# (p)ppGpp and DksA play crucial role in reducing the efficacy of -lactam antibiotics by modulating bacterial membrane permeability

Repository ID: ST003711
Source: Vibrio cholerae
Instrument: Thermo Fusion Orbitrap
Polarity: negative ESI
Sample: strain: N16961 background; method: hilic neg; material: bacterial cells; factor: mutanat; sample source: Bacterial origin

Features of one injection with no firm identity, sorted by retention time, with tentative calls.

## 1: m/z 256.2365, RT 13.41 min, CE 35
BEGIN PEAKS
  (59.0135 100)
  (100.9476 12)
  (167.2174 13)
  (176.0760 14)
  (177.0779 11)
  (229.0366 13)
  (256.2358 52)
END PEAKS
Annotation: Composition C16H31O2-; not identified further. The selected precursor is its M+1 isotope peak.

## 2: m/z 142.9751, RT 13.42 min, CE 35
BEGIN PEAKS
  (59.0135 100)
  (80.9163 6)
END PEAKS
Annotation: Ion formula probably C2H4ClO5-. This ion alone may not settle the call. The spectrum may be mixed.

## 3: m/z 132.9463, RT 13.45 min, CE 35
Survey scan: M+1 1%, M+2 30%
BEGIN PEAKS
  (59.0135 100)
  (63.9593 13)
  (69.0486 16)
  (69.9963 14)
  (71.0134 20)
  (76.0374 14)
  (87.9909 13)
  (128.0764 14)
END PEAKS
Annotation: No annotation.

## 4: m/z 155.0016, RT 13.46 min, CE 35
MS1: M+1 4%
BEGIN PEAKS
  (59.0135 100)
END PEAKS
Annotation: Ion formula probably C3H7O5S-. The call may need more than this one scan.
Candidates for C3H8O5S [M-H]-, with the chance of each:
  LLQ, O=S(=O)(O)CC(O)CO (45%)
  2,2-dihydroxypropane-1-sulfonic acid, CC(O)(O)CS(=O)(=O)O (3%)
  none of these (52%)
Peaks:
  59.0135 = C2H3O2- (loss of CH4O3S)

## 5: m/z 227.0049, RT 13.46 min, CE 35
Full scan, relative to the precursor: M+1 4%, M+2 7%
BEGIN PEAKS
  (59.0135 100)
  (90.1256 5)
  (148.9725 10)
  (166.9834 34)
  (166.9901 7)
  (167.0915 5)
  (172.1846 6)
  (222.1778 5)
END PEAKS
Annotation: Neutral losses: C2H4O2 to 166.9834. Candidate ion formulas, none certain: C6H11O5S2- (score 0.15, explains 52%).

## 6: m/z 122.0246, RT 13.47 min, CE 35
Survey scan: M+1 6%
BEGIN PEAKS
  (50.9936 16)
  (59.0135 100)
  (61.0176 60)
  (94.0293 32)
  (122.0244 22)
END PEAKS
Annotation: Composition C6H4NO2-; not identified further. A better scan would help confirm this.

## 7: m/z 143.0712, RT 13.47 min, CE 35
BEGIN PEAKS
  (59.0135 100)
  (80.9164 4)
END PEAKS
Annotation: Ion C7H11O3-, likely [M-H]- of C7H12O3; structure open. The spectrum may be mixed.
Peaks:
  59.0135 = C2H3O2- (loss of C5H8O)

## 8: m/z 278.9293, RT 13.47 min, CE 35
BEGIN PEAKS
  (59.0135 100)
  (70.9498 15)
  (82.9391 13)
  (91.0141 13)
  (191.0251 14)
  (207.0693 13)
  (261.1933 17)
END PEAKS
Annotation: Probably not a sample metabolite as such: salt cluster ion, C4H6O8ClNaK-. A better scan would help confirm this.
